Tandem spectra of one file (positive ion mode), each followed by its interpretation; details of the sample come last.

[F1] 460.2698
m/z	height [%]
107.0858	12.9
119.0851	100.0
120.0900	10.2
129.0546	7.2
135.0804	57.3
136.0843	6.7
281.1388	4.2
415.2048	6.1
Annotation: Fragments with one fitting formula: 119.0851 C9H11+, 107.0858 C8H11+. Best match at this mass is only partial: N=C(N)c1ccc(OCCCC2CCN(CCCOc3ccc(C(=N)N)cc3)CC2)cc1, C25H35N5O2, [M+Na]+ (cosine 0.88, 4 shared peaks). tR 6.3 min.

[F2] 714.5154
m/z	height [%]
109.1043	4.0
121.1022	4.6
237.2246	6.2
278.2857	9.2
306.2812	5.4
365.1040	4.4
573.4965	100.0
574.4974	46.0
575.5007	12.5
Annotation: Tentative composition C40H74O8P+. What was isolated is the M+1 isotope of that ion. tR 10.6 min.

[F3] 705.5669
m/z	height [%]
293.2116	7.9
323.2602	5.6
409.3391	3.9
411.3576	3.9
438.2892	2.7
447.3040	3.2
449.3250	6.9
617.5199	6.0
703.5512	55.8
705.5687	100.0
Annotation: Tentative composition C41H78NaO7+. tR 12.4 min.

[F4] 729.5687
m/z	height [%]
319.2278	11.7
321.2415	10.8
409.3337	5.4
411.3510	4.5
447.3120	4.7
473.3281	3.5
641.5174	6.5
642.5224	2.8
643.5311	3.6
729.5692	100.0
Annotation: Tentative composition C43H78NaO7+. tR 12.4 min.
Peak assignments: 319.2278 C20H31O3+; 321.2415 C18H34NaO3+; 409.3337 C25H45O4+; 447.3120 C27H43O5+; 641.5174 C41H69O5+ loss of C2H9NaO2; 729.5692 C43H78NaO7+ precursor

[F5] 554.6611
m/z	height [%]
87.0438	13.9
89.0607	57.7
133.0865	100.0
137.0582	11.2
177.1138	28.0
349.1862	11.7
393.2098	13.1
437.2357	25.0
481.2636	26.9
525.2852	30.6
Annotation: Fragments with one fitting formula: 87.0438 C4H7O2+. tR 4.6 min.

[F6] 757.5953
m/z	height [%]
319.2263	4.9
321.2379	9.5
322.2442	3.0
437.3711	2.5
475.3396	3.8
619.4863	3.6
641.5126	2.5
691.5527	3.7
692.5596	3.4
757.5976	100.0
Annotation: Tentative composition C45H82NaO7+. This scan alone may not settle the call. tR 13.0 min.

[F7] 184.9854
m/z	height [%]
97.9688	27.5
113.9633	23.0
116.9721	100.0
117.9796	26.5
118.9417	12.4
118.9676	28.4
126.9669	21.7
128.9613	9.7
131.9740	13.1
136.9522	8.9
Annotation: Likely inorganic or metal-containing ion. tR 13.3 min.

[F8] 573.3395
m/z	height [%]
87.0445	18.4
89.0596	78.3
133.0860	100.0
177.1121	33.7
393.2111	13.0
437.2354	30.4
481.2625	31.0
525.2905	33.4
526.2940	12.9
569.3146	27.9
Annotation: Fragments with one fitting formula: 89.0596 C4H9O2+, 87.0445 C4H7O2+. tR 4.7 min.

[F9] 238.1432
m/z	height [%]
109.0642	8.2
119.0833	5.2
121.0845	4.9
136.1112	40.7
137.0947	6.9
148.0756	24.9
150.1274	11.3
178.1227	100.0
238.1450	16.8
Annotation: Likely formula C13H19NO3 ([M+H]+, ion C13H20NO3+). tR 5.4 min.
Peak assignments: 109.0642 C7H9O+; 148.0756 C9H10NO+ loss of C4H10O2; 150.1274 C10H16N+ loss of C3H4O3; 178.1227 C11H16NO+ loss of C2H4O2; 238.1450 C13H20NO3+ precursor

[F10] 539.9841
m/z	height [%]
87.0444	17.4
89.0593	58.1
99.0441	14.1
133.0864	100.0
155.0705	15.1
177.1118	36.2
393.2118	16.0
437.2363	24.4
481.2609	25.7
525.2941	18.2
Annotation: Fragments with one fitting formula: 155.0705 C8H11O3+, 99.0441 C5H7O2+, 89.0593 C4H9O2+, 87.0444 C4H7O2+. tR 4.6 min.

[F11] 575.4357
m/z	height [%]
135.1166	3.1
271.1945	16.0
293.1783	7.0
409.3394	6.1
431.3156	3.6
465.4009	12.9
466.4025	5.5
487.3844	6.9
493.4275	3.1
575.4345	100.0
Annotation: Fragments with one fitting formula: 135.1166 C10H15+. tR 11.4 min.

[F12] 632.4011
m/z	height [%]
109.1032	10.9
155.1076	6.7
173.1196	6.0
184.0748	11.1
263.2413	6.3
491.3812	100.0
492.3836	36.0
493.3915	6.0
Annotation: Neutral losses: C2H8NO4P to 491.3812. Fragments with one fitting formula: 155.1076 C9H15O2+. tR 7.7 min.

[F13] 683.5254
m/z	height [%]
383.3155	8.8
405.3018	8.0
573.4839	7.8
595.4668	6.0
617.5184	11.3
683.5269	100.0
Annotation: Tentative composition C41H72NaO6+. This scan alone may not settle the call. tR 12.8 min.
Peak assignments: 405.3018 C25H41O4+; 573.4839 C35H66NaO4+; 683.5269 C41H72NaO6+ precursor

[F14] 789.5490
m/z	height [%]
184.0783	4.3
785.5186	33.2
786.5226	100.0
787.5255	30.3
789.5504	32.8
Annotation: Tentative composition C42H79NO10P+. What was isolated is the M+1 isotope of that ion. tR 9.0 min.

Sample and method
Source given for the study: food metagenome
Instrument: maXis
Preparation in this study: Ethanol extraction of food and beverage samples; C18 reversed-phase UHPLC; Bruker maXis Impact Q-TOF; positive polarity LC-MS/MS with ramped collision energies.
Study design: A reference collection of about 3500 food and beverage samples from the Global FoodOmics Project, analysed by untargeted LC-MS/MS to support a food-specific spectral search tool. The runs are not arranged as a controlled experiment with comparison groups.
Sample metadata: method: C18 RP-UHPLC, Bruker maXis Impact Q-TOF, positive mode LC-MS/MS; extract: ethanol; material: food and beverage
Study: Global Foodomics dataset 3500
